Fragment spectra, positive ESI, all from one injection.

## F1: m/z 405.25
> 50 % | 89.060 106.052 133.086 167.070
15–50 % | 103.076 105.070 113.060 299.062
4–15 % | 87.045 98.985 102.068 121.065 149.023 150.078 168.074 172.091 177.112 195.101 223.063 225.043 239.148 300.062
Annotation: Fragments with one fitting formula: 150.078 C6H8N5+, 121.065 C8H9O+, 113.060 C6H9O2+, 105.070 C8H9+, 103.076 C5H11O2+, 89.060 C4H9O2+, 87.045 C4H7O2+. Possible markers: 89.060 (polyethylene glycol unit). Retention 8.8 min.

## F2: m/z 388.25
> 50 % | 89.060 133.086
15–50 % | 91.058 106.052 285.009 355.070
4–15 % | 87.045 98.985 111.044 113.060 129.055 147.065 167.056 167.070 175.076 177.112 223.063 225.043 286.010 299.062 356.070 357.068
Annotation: Reads as magnesium adduct ion (MgC14H37N4O5Na+). Retention 8.8 min.

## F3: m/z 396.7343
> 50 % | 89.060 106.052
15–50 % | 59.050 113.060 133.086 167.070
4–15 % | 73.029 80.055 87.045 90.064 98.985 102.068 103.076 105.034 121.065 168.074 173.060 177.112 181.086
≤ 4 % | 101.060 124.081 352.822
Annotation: Fragments with one fitting formula: 113.060 C6H9O2+, 103.076 C5H11O2+, 89.060 C4H9O2+, 87.045 C4H7O2+, 73.029 C3H5O2+, 59.050 C3H7O+. Possible markers: 89.060 (polyethylene glycol unit). Retention 8.7 min.

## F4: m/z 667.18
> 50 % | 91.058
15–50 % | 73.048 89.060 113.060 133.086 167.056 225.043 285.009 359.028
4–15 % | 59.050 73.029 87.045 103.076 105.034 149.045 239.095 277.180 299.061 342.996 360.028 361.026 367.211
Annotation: Fragments with one fitting formula: 113.060 C6H9O2+, 89.060 C4H9O2+, 87.045 C4H7O2+, 73.029 C3H5O2+, 59.050 C3H7O+. Possible markers: 89.060 (polyethylene glycol unit). Retention 8.9 min.

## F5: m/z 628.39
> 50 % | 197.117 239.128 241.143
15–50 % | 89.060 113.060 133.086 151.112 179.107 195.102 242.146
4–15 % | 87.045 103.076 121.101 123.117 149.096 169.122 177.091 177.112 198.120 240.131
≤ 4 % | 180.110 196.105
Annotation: Fragments with one fitting formula: 123.117 C9H15+, 113.060 C6H9O2+, 103.076 C5H11O2+, 89.060 C4H9O2+, 87.045 C4H7O2+. Possible markers: 89.060 (polyethylene glycol unit). Retention 8.8 min.

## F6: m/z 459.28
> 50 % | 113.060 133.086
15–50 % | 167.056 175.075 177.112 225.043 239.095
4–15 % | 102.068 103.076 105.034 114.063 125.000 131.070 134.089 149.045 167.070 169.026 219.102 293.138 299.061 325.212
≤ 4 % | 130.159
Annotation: Fragments with one fitting formula: 131.070 C6H11O3+, 113.060 C6H9O2+, 103.076 C5H11O2+. Retention 8.7 min.

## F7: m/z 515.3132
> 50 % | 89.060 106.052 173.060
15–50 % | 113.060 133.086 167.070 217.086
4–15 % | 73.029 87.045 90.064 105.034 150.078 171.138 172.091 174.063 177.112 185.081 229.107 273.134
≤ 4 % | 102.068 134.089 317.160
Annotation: Fragments with one fitting formula: 113.060 C6H9O2+, 89.060 C4H9O2+, 87.045 C4H7O2+, 73.029 C3H5O2+. Possible markers: 89.060 (polyethylene glycol unit). Retention 8.7 min.

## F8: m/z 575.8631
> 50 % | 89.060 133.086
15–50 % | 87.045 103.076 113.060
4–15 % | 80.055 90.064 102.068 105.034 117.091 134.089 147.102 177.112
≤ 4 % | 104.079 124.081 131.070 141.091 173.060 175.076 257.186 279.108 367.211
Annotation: Fragments with one fitting formula: 113.060 C6H9O2+, 103.076 C5H11O2+, 89.060 C4H9O2+, 87.045 C4H7O2+. Possible markers: 89.060 (polyethylene glycol unit). Retention 8.7 min.

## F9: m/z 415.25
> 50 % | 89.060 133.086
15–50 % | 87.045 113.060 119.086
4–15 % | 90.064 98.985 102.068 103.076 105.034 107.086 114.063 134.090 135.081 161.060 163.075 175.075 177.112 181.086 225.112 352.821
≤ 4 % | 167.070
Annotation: Fragments with one fitting formula: 119.086 C9H11+, 113.060 C6H9O2+, 107.086 C8H11+, 103.076 C5H11O2+, 89.060 C4H9O2+, 87.045 C4H7O2+. Possible markers: 89.060 (polyethylene glycol unit). Retention 8.7 min.

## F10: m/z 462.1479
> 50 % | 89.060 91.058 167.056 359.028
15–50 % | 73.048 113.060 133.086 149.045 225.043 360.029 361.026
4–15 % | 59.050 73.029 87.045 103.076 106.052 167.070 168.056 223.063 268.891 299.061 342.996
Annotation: Reads as siloxane background ion. Retention 8.8 min.

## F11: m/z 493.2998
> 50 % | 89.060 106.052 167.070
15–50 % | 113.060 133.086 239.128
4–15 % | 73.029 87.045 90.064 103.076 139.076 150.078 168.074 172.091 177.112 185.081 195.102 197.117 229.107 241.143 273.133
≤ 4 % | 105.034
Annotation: Fragments with one fitting formula: 113.060 C6H9O2+, 89.060 C4H9O2+, 87.045 C4H7O2+, 73.029 C3H5O2+. Possible markers: 89.060 (polyethylene glycol unit). Retention 8.7 min.

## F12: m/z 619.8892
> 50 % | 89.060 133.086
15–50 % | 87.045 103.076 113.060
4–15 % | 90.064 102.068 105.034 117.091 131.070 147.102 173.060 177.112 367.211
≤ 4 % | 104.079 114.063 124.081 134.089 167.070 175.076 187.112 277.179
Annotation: Fragments with one fitting formula: 117.091 C6H13O2+, 113.060 C6H9O2+, 103.076 C5H11O2+, 89.060 C4H9O2+, 87.045 C4H7O2+. Possible markers: 89.060 (polyethylene glycol unit). Retention 8.7 min.

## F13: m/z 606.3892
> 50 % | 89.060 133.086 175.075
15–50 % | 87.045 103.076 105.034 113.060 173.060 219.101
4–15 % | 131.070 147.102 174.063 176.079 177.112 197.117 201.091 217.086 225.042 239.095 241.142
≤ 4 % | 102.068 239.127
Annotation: Fragments with one fitting formula: 147.102 C7H15O3+, 113.060 C6H9O2+, 103.076 C5H11O2+, 89.060 C4H9O2+, 87.045 C4H7O2+. Possible markers: 89.060 (polyethylene glycol unit). Retention 8.7 min.

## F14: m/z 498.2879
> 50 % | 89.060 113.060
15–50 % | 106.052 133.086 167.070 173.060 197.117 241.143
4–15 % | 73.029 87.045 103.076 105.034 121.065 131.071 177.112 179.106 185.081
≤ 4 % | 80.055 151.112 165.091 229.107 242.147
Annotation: Fragments with one fitting formula: 131.071 C6H11O3+, 121.065 C8H9O+, 113.060 C6H9O2+, 103.076 C5H11O2+, 89.060 C4H9O2+, 87.045 C4H7O2+, 73.029 C3H5O2+. Possible markers: 89.060 (polyethylene glycol unit). Retention 8.7 min.

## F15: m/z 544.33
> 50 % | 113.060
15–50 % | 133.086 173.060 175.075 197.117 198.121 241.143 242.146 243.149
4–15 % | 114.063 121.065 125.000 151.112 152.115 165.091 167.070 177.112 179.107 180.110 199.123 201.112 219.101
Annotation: Fragments with one fitting formula: 121.065 C8H9O+, 113.060 C6H9O2+. Retention 8.8 min.

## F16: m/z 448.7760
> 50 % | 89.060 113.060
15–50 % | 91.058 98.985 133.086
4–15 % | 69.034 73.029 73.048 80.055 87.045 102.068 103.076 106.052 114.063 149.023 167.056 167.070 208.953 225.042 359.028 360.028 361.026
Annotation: Fragments with one fitting formula: 113.060 C6H9O2+, 103.076 C5H11O2+, 89.060 C4H9O2+, 87.045 C4H7O2+, 73.029 C3H5O2+, 69.034 C4H5O+. Possible markers: 89.060 (polyethylene glycol unit). Retention 8.8 min.

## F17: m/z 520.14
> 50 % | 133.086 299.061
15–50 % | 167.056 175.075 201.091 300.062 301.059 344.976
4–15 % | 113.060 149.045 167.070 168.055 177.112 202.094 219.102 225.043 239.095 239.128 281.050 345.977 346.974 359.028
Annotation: Reads as siloxane background ion. Retention 8.7 min.

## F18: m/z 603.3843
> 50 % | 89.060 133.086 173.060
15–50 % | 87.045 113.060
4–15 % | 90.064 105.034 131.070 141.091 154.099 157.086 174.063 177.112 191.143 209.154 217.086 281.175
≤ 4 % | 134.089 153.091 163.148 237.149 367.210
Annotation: Fragments with one fitting formula: 113.060 C6H9O2+, 89.060 C4H9O2+, 87.045 C4H7O2+. Possible markers: 89.060 (polyethylene glycol unit). Retention 8.8 min.

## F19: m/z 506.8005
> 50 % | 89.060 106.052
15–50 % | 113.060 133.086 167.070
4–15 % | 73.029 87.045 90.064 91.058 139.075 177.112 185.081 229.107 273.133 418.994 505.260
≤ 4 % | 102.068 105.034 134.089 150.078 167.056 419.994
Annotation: Fragments with one fitting formula: 113.060 C6H9O2+, 89.060 C4H9O2+, 87.045 C4H7O2+, 73.029 C3H5O2+. Possible markers: 89.060 (polyethylene glycol unit). Retention 8.7 min.

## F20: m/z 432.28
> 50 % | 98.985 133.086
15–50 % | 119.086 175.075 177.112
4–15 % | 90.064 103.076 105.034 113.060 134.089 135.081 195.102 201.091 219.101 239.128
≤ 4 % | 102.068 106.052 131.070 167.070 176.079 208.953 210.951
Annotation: Fragments with one fitting formula: 119.086 C9H11+, 113.060 C6H9O2+, 103.076 C5H11O2+. Retention 8.7 min.

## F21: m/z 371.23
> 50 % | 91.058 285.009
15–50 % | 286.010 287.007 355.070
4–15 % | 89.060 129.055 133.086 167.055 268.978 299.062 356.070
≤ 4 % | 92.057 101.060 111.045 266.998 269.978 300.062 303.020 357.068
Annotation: Reads as siloxane background ion. Retention 8.7 min.

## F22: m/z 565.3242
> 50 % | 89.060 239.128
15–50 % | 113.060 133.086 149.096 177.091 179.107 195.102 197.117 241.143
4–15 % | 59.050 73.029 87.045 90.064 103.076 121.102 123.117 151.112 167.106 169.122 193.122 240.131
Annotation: Fragments with one fitting formula: 123.117 C9H15+, 121.102 C9H13+, 113.060 C6H9O2+, 103.076 C5H11O2+, 89.060 C4H9O2+, 87.045 C4H7O2+, 73.029 C3H5O2+, 59.050 C3H7O+. Possible markers: 89.060 (polyethylene glycol unit). Retention 8.7 min.

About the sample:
Organism or sample type: Theonella swinhoei
Acquired on: Q Exactive
Study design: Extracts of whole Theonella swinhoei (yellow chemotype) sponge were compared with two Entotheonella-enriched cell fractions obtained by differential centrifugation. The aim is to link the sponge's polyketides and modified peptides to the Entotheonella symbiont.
Run details: material: whole sponge; strain: yellow chemotype
Data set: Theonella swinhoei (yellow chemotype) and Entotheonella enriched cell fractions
